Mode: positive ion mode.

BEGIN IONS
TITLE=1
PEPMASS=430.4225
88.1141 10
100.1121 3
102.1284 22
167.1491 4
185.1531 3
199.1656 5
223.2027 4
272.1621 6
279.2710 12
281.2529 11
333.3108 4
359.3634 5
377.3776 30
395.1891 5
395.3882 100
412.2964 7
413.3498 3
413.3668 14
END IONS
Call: Tentative formulas, best first: C26H56NO3+, score 0.21. Small ions: 102.1284 C6H16N+. RT 3.6 min.

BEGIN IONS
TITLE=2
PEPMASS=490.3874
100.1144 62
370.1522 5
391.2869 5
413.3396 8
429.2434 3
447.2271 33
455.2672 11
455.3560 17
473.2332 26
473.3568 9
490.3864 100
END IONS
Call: Tentative composition C30H52NO4+. RT 2.0 min.

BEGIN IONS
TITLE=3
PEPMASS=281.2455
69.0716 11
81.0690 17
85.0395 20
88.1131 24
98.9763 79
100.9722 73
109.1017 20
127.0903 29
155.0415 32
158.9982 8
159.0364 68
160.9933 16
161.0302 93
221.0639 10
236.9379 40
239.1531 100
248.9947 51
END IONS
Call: Tentative composition C18H33O2+. The call may need more than this one scan. Some main peaks are unassigned, so the spectrum may be mixed. RT 2.7 min.

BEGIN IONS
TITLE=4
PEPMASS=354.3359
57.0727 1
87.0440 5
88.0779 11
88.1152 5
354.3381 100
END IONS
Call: Tentative composition C22H44NO2+. RT 3.9 min.

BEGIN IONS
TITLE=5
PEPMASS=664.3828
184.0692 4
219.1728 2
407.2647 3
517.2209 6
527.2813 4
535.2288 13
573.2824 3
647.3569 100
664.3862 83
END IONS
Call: Neutral losses: NH3 to 647.3569. RT 2.1 min.

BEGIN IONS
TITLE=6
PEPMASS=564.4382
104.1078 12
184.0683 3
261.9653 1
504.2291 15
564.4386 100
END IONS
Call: Composition C30H63NO6P+; not identified further. RT 3.9 min.

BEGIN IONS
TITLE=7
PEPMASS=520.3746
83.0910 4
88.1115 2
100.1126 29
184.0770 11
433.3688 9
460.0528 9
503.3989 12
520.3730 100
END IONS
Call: Tentative composition C27H55NO6P+. Confidence 0.67. RT 3.3 min.
Peak formulas, by exact mass: 88.1115: C5H14N+ | 100.1126: C6H14N+ | 184.0770: C12H10NO+ | 520.3730: C27H55NO6P+ (precursor)

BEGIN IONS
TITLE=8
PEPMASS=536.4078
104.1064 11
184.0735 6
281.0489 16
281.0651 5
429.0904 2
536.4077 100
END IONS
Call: Ion C28H59NO6P+, likely [M+H]+ of C28H58NO6P; structure open. RT 2.9 min.

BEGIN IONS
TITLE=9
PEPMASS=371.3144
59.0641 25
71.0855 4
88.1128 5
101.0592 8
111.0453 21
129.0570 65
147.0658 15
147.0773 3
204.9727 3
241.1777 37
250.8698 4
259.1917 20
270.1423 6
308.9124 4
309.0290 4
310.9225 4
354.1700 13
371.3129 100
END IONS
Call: Small ions: 88.1128 C5H14N+, 71.0855 C5H11+. RT 4.2 min.

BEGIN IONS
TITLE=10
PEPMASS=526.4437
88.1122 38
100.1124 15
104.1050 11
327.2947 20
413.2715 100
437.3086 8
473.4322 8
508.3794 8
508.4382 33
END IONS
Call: Small ions: 100.1124 C6H14N+, 88.1122 C5H14N+. RT 3.8 min.

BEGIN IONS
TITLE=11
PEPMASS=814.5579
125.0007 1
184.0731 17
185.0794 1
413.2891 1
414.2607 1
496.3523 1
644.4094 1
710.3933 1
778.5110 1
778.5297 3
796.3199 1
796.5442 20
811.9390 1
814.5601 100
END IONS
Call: Tentative composition C44H81NO10P+. Confidence 0.83. RT 3.7 min.
Peak formulas, by exact mass: 184.0731: C5H15NO4P+ | 414.2607: C18H41NO7P+ | 796.5442: C44H79NO9P+ (H2O lost) | 814.5601: C44H81NO10P+ (precursor)

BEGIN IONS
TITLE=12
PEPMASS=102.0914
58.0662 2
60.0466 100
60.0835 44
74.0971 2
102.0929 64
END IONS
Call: Tentative composition C5H12NO+. RT 3.0 min.

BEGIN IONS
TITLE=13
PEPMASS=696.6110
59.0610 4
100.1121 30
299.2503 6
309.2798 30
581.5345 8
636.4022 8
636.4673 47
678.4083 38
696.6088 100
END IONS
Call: Small ions: 100.1121 C6H14N+, 59.0610 C2H7N2+. RT 2.7 min.

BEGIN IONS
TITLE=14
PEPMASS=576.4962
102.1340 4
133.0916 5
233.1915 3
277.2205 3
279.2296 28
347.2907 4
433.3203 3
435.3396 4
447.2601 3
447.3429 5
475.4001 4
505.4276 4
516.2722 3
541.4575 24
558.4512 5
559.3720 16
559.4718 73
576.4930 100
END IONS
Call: Tentative formulas, best first: C34H67NNaO4+, score 0.09. Neutral losses: NH3 to 559.4718, H2O + NH3 to 541.4575. RT 3.7 min.

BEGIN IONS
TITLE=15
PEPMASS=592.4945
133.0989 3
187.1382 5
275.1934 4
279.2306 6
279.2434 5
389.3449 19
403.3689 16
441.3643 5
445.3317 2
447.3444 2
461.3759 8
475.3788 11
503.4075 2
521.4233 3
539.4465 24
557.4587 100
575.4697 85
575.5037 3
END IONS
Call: Ion C36H66NO5+, likely [M+NH4]+ of C36H62O5; structure open. This scan alone may not settle the call. Confidence 0.78. RT 2.6 min.
Peak formulas, by exact mass: 279.2306: C18H31O2+ | 461.3759: C33H49O+ | 475.3788: C30H51O4+ | 539.4465: C36H59O3+ (2 H2O + NH3 lost) | 557.4587: C36H61O4+ (H2O + NH3 lost) | 575.4697: C36H63O5+ (NH3 lost)

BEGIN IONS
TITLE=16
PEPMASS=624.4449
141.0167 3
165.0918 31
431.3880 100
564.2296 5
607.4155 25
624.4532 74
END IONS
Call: Tentative formulas, best first: C33H63NNaO8+, score 0.25. RT 3.0 min.

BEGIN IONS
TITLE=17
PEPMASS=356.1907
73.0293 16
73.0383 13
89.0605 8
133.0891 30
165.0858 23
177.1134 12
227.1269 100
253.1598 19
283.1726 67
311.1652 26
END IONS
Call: Small ions: 89.0605 C4H9O2+, 73.0293 C3H5O2+. RT 4.3 min.

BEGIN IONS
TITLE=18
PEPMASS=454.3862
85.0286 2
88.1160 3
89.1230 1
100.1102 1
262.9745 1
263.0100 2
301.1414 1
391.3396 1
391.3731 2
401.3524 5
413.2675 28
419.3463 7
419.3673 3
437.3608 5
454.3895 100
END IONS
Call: Neutral losses: NH3 to 437.3608. Small ions: 85.0286 C4H5O2+. RT 2.5 min.

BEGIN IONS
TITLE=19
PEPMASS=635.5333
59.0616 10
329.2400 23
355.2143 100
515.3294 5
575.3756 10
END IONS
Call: Tentative composition C38H71N2O5+. Another ion of the same compound would help confirm this. RT 3.1 min.

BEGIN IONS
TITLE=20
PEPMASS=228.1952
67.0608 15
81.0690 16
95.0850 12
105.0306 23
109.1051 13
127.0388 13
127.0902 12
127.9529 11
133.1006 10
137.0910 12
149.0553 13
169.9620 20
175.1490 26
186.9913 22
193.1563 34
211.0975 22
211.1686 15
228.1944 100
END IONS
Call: Tentative composition C13H26NO2+. RT 3.0 min.

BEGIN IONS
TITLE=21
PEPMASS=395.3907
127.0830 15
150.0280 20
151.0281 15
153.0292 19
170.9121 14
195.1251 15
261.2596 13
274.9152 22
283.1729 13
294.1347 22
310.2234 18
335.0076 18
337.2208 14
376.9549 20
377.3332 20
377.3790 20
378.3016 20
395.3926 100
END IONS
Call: Neutral losses: H2O to 377.3790. Small ions: 153.0292 C6H5N2O3+. RT 3.6 min.

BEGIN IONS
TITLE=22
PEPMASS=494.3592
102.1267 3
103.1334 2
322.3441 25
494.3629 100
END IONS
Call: Composition C25H53NO6P+; not identified further. This scan alone may not settle the call. RT 3.8 min.

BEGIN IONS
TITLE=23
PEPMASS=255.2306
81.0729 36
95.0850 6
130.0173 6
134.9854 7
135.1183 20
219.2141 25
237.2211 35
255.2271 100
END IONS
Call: Neutral losses: H2O to 237.2211. Small ions: 95.0850 C7H11+. RT 2.1 min.

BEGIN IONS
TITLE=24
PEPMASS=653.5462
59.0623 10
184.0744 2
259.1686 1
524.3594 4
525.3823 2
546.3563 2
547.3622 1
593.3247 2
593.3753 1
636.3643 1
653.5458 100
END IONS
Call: Composition C38H73N2O6+; not identified further. Another ion of the same compound would help confirm this. RT 2.3 min.

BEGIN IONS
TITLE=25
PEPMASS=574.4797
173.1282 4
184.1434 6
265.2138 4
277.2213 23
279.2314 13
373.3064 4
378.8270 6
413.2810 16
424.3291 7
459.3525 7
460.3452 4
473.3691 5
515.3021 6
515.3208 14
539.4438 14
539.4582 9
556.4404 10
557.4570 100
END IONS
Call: Composition C36H64NO4+; not identified further. This scan alone may not settle the call. Confidence 0.97. RT 3.4 min.
Peak formulas, by exact mass: 279.2314: C18H31O2+ | 539.4438: C36H59O3+ (H2O + NH3 lost) | 557.4570: C36H61O4+ (NH3 lost)

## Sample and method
Study design: Study of how chronic exercise training and an acute exercise session affect metabolic risk factors and adipose tissue in overweight adults. Adipose tissue was sampled before and one hour after a 1 h exercise session. Pooled plasma, lipid standards and experiment pools serve as controls.
Run type: pooled QC
Method: QTOF positive mode
Study: Metabolomics Workbench ST000777 - GNPS - Metabolic Adaptations to Chronic and Acute Exercise in Overweight Adults (ATX-Study) preliminary data
